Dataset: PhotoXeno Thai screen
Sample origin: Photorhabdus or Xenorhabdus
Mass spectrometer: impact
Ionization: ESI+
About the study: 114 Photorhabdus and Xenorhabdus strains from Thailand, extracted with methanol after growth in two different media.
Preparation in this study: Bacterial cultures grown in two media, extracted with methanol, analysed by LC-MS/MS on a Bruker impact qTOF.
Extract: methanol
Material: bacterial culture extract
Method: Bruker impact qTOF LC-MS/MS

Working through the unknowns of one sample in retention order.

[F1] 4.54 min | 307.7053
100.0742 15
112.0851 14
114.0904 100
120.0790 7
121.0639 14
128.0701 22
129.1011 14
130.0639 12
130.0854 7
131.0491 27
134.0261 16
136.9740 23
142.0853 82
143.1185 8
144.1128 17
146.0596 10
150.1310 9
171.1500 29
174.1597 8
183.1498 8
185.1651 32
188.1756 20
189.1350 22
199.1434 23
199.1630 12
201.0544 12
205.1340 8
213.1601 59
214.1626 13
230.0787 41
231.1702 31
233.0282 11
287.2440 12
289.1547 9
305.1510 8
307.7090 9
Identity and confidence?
No confident match or formula.

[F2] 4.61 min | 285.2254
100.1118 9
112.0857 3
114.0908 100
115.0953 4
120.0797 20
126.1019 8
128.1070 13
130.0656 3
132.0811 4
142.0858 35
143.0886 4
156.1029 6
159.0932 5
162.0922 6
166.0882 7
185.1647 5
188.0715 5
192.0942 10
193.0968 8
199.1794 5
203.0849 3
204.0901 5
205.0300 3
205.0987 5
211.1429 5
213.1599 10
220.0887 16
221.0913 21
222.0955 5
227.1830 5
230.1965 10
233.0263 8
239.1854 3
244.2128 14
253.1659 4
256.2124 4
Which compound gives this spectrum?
Low-mass fragments fit 100.1118 C6H14N+.

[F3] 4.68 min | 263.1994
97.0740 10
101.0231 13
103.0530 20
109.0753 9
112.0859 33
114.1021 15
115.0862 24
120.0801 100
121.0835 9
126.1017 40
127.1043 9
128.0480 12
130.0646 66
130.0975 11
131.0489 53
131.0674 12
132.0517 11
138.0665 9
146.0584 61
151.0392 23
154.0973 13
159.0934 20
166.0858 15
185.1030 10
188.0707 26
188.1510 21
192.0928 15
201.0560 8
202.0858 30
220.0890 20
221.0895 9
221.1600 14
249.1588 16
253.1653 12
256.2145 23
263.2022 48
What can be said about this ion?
Not annotated.

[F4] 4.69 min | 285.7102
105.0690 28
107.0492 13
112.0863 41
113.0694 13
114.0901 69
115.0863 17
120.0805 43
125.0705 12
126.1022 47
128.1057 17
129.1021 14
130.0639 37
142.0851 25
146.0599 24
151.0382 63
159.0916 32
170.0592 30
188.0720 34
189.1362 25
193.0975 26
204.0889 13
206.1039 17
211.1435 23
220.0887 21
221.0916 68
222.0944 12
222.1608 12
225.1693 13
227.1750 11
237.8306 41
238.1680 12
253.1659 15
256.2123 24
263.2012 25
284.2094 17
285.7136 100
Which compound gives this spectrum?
Not annotated.

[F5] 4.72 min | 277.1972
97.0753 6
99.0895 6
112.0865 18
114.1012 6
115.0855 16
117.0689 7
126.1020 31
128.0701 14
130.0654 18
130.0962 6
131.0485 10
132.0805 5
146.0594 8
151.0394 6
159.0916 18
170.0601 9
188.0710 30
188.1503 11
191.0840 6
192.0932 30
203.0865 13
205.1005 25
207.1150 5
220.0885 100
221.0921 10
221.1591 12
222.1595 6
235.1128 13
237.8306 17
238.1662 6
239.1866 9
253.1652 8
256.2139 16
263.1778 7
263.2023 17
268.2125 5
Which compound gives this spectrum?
Low-mass fragments fit 115.0855 C5H11N2O+, 99.0895 C5H11N2+.

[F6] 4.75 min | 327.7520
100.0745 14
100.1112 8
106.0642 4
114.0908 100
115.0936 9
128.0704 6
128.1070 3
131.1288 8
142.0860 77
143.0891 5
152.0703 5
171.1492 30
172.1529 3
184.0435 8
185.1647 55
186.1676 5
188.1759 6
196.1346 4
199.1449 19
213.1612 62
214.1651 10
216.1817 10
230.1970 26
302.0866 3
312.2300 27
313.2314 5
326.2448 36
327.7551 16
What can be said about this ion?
Low-mass fragments fit 100.1112 C6H14N+.

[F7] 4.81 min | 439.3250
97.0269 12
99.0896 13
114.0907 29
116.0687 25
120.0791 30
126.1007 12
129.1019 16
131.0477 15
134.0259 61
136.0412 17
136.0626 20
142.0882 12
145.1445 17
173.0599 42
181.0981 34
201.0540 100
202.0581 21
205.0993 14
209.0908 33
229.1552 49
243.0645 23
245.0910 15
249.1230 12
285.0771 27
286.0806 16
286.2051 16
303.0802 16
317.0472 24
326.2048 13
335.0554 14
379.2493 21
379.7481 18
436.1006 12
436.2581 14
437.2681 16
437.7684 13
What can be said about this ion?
Low-mass fragments fit 145.1445 C6H17N4+, 116.0687 C5H10NO2+, 99.0896 C5H11N2+.

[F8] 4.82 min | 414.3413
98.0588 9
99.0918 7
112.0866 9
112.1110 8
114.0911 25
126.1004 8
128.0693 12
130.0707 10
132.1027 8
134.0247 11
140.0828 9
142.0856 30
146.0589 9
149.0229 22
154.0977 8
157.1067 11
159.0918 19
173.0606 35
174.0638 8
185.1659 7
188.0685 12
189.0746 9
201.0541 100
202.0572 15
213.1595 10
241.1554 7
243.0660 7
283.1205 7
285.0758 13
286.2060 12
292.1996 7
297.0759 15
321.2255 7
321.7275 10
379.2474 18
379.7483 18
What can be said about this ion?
Low-mass fragments fit 132.1027 C6H14NO2+, 112.1110 C7H14N+, 99.0918 C5H11N2+.

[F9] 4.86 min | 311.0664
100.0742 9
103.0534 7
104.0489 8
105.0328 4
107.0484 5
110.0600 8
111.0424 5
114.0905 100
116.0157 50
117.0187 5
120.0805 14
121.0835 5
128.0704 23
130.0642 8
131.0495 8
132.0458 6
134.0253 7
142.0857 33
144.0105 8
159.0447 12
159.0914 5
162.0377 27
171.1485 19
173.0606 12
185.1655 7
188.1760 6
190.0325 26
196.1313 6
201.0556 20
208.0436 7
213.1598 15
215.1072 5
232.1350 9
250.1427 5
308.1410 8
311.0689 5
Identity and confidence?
Formula candidates: C13H15N2O5S+, score 0.17.

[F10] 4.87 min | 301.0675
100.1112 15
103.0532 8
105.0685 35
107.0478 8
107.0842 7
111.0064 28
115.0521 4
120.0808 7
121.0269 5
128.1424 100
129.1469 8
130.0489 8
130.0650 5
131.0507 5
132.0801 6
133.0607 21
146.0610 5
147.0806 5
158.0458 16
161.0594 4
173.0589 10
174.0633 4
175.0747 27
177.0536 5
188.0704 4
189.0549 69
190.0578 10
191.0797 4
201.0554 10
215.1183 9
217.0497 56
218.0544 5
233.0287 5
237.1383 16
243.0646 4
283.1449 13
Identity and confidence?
Ion formula probably C16H13O6+.

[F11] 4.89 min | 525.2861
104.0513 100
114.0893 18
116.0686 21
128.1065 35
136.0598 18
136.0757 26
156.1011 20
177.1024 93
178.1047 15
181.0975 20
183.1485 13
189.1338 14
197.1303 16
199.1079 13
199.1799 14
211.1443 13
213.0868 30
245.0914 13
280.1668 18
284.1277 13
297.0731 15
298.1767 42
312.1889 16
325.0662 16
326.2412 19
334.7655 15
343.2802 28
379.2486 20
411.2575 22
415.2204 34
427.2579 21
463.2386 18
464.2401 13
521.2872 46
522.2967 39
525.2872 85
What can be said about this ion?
Ion formula probably C22H46NaO12+. This ion alone may not settle the call. Much of the strong signal is not assigned to this ion.

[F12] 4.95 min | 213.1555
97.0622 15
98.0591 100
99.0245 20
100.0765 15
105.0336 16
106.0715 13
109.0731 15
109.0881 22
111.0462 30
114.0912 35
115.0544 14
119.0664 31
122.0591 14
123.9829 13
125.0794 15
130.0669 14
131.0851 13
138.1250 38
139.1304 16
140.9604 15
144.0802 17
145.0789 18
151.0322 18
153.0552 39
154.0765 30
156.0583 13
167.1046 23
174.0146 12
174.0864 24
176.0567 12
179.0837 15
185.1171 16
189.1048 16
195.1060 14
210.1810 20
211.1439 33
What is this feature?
Ion formula probably C7H17N8+. May be an in-source fragment. Much of the strong signal is not assigned to this ion.

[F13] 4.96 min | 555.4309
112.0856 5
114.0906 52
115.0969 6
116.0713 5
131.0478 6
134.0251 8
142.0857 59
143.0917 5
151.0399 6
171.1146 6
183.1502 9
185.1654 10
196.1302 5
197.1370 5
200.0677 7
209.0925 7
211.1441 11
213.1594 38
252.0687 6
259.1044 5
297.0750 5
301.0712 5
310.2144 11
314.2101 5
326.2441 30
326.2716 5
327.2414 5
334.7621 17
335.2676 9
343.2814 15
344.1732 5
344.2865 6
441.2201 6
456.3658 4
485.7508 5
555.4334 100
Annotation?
Low-mass fragments fit 116.0713 C5H10NO2+. Formula candidates: C31H59N2O6+, score 0.13.

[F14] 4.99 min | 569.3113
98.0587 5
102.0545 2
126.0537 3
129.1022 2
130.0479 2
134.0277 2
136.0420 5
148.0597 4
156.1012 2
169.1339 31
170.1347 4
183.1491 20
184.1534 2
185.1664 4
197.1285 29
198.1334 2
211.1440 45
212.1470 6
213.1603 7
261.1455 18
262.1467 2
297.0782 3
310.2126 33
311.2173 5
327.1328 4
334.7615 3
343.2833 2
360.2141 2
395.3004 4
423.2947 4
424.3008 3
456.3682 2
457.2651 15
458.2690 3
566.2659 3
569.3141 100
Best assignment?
Likely dodecaethylene glycol, OCCOCCOCCOCCOCCOCCOCCOCCOCCOCCOCCOCCO (C24H50O13, [M+Na]+). This ion alone may not settle the call. Estimated probability 0.72.
Peak assignments: 569.3141 = C24H50NaO13+ (precursor) | 457.2651 = C20H41O11+ (*OCCOCCOCCOCCOCCOCCOCCOCCOCCOCCO) | 423.2947 = C21H43O8+ | 395.3004 = C20H43O7+ | 343.2833 = C20H39O4+

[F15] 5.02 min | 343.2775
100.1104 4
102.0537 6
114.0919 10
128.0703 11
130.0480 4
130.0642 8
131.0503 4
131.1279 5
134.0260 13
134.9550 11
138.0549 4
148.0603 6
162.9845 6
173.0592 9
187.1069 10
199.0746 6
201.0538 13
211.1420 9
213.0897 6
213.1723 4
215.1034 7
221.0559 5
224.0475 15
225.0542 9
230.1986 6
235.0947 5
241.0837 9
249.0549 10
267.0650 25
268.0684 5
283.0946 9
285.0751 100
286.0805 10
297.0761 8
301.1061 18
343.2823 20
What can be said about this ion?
Ion formula probably C16H35N6O2+. This scan alone may not settle the call. Much of the strong signal is not assigned to this ion.
